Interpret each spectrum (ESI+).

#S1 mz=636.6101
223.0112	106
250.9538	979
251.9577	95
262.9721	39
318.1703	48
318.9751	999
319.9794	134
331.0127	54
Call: Likely inorganic or metal-containing ion. Retention time: 5.1 min.

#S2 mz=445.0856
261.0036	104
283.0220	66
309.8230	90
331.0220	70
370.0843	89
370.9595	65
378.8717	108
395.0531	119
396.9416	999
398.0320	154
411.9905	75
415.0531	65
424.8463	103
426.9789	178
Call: Likely inorganic or metal-containing ion. Retention time: 3.5 min.

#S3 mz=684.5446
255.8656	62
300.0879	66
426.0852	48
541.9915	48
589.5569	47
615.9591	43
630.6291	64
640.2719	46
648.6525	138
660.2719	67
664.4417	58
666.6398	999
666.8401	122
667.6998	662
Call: Likely inorganic or metal-containing ion. Retention time: 17.6 min.

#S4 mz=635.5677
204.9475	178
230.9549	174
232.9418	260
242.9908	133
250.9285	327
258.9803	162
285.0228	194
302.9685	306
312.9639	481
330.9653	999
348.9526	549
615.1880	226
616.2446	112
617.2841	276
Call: Likely inorganic or metal-containing ion. Retention time: 8.6 min.

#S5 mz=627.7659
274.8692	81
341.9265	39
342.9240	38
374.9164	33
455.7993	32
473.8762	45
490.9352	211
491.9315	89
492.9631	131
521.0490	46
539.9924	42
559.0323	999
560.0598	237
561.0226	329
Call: Likely inorganic or metal-containing ion. Retention time: 7.0 min.

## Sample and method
Species: Fungi
Mass spectrometer: amaZon X
Preparation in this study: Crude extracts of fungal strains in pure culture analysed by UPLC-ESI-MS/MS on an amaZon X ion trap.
Material: crude extract of pure fungal culture
Method: UPLC-ESI-MS/MS, amaZon X
Setting: root endosphere isolate
Dataset: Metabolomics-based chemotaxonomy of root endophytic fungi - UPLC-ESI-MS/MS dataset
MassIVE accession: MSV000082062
